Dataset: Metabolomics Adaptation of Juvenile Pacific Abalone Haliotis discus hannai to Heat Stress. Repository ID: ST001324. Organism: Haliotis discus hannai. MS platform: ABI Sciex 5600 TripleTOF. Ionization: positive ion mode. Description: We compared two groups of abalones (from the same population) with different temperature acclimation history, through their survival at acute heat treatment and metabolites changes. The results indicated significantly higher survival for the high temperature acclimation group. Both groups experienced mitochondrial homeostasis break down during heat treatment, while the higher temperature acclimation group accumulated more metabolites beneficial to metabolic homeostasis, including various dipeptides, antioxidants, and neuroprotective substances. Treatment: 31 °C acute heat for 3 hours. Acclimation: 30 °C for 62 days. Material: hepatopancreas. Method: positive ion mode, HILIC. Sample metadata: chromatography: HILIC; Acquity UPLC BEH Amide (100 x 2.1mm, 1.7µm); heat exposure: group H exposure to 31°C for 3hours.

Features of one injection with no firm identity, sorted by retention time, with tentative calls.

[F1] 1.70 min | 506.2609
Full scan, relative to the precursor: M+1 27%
++++ (60-100%): [288.1489 272.1078 [C19H14NO+] 185.0951 [C8H13N2O3+]]
+++ (25-60%): [70.0689 104.0584 476.3094 89.0625 133.0912 177.1113 191.1003 219.1144 [C12H15N2O2+] 245.1386 270.1434 [C7H20N5O6+] 290.1202]
++ (5-25%): [86.0971 [C5H12N+] 120.0819 [C8H10N+] 157.1001 168.9564 198.1358 [C8H16N5O+] 211.1281 217.1510 280.0956 [C12H14N3O5+]]
Which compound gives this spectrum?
Best ion formula, uncertain: C24H36N5O7+. The call may need more than this one scan.

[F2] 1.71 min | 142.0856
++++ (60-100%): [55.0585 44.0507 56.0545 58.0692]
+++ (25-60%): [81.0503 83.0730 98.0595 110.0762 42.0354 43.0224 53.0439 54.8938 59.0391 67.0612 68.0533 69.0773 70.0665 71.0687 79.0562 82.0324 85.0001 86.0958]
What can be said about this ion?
Best ion formula, uncertain: C7H12NO2+. Some main peaks are unassigned, so the spectrum may be mixed.

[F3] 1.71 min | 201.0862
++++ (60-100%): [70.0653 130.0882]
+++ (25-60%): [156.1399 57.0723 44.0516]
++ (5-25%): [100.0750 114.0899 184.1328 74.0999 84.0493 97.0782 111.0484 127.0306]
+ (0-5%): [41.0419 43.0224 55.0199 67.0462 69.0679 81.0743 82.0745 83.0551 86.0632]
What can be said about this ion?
Low-mass fragments fit 70.0653 C4H8N+.

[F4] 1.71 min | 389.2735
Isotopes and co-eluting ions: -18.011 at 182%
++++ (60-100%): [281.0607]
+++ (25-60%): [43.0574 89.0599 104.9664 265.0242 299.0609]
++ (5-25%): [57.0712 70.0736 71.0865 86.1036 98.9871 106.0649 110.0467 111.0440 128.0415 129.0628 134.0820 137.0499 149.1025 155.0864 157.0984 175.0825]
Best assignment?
Low-mass fragments fit 134.0820 C5H12NO3+, 89.0599 C4H9O2+, 71.0865 C5H11+, 57.0712 C4H9+.

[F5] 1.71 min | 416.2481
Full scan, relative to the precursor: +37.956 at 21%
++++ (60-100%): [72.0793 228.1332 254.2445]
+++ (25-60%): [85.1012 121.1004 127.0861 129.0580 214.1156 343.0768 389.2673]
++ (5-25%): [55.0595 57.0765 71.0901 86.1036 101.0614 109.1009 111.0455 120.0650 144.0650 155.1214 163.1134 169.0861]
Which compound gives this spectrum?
Low-mass fragments fit 120.0650 C4H10NO3+, 85.1012 C6H13+.

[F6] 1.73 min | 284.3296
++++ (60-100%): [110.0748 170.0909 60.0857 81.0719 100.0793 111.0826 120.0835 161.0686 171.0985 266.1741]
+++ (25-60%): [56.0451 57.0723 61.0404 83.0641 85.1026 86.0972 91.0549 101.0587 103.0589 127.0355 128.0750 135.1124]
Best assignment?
Best ion formula, uncertain: C19H42N+. The call may need more than this one scan. Some main peaks are unassigned, so the spectrum may be mixed. The spectrum may be mixed.

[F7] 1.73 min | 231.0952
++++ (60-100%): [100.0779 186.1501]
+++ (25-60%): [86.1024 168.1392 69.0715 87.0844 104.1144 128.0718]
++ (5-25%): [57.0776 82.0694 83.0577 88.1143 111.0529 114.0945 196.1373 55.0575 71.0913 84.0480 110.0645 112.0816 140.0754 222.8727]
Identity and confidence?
Low-mass fragments fit 100.0779 C5H10NO+, 88.1143 C5H14N+.

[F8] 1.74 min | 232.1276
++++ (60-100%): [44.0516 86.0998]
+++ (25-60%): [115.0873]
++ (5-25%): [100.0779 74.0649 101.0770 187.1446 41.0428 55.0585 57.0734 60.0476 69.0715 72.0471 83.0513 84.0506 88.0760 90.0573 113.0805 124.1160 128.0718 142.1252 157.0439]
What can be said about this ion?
Best ion formula, uncertain: C9H18N3O4+. This ion alone may not settle the call. Some main peaks are unassigned, so the spectrum may be mixed.

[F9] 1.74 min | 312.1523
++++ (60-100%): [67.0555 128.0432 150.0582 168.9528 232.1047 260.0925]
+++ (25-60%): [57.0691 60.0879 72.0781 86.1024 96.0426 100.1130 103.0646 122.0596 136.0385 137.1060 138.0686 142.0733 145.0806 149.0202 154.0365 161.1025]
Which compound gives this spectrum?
The ion is C12H23N3NaO5+. This ion alone may not settle the call. The spectrum may be mixed.

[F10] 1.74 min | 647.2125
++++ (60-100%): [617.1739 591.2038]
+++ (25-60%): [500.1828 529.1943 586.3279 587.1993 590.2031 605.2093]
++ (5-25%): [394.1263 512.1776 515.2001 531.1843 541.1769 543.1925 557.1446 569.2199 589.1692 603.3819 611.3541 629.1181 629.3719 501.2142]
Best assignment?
Losses from the precursor: C2H2O to 605.2093, C2H4O2 to 587.1993.

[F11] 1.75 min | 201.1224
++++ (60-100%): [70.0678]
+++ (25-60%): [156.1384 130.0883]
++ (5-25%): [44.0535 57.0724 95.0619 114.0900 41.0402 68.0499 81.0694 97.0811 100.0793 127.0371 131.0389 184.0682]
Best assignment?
Unknown.

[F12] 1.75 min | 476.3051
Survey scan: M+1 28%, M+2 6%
++++ (60-100%): [89.0613 [C4H9O2+] 133.0882 [C6H13O3+]]
+++ (25-60%): [453.3378 435.3318]
++ (5-25%): [45.0364 177.1153 268.1680 459.2783 197.1227 339.2307 371.2356 470.2844]
+ (0-5%): [61.0657 [C3H9O+] 87.0478 131.0711 [C6H11O3+] 148.0031 169.1046 240.1765 [C17H22N+] 274.1589 283.1759 [C12H27O7+] 288.1422 367.2312]
Annotation?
Best ion formula, uncertain: C20H46NO11+. Likely class: Organooxygen compounds.

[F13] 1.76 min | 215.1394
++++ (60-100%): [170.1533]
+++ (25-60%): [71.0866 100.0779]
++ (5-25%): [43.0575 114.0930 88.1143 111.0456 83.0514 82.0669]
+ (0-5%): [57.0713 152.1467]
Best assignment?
Best ion formula, uncertain: C10H19N2O3+. Some main peaks are unassigned, so the spectrum may be mixed.

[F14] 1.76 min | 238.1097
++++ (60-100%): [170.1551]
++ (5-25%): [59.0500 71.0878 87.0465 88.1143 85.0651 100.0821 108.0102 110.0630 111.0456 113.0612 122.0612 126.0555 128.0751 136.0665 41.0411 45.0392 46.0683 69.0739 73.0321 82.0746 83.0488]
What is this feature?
Low-mass fragments fit 59.0500 C3H7O+.

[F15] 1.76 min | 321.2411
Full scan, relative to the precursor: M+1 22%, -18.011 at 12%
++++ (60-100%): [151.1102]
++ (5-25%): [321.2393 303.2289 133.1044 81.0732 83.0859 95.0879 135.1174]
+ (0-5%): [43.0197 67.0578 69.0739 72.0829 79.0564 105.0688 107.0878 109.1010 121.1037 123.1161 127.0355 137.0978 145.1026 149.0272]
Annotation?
The ion is C20H33O3+. Some main peaks are unassigned, so the spectrum may be mixed.

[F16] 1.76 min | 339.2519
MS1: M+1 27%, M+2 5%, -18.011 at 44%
++++ (60-100%): [321.2393 151.1136 [C10H15O+]]
+++ (25-60%): [275.2372 [C19H31O+] 303.2337 [C20H31O2+] 81.0706 [C6H9+]]
++ (5-25%): [133.1044 251.1955 109.1039 95.0865 [C7H11+] 265.2465 293.2430 69.0704 [C5H9+] 123.1177 [C9H15+] 119.0878 [C9H11+] 125.0964 [C8H13O+] 97.1018 [C7H13+] 121.1037 [C9H13+] 135.1190 [C10H15+] 153.0945 163.1154 261.2157 43.0575]
What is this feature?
Ion C20H35O4+, likely [M+H]+ of C20H34O4; structure open.

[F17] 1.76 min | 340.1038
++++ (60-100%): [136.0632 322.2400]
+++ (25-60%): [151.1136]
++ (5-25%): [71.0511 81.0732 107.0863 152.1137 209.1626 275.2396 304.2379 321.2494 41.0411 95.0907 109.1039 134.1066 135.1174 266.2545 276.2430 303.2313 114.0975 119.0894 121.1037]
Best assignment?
Low-mass fragments fit 121.1037 C9H13+, 71.0511 C4H7O+.

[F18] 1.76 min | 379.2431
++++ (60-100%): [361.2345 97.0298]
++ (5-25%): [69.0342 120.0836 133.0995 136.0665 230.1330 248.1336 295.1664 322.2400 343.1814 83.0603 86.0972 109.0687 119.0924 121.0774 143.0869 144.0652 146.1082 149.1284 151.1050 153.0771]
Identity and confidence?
Losses from the precursor: H2O to 361.2345. Low-mass fragments fit 149.1284 C6H17N2O2+, 143.0869 C11H11+, 86.0972 C5H12N+. Tentative formulas, best first: C17H35N2O7+ 0.50.

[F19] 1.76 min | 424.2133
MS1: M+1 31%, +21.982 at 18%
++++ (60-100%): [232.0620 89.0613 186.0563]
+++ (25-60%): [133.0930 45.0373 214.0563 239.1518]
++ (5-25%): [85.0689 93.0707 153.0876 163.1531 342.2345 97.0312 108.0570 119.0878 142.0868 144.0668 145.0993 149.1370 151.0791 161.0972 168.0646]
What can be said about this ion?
Low-mass fragments fit 144.0668 C6H10NO3+, 93.0707 C7H9+, 89.0613 C4H9O2+.

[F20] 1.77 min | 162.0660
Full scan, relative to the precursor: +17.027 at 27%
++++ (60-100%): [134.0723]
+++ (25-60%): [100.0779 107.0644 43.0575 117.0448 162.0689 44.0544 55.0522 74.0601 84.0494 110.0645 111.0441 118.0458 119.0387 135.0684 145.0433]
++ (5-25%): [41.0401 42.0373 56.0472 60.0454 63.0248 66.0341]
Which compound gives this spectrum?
Best ion formula, uncertain: C8H8N3O+. The call may need more than this one scan. Some main peaks are unassigned, so the spectrum may be mixed.

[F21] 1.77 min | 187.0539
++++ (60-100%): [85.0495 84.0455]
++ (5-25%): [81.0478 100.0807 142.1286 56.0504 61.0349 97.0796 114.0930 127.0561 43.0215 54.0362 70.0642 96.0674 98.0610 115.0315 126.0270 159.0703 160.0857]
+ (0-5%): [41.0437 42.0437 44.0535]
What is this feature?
Low-mass fragments fit 84.0455 C4H6NO+, 70.0642 C4H8N+, 56.0504 C3H6N+.

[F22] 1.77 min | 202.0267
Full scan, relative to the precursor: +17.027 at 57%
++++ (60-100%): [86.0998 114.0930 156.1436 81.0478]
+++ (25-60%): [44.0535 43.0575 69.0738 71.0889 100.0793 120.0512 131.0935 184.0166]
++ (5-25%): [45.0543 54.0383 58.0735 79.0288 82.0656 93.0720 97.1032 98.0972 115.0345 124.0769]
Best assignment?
Unassigned.
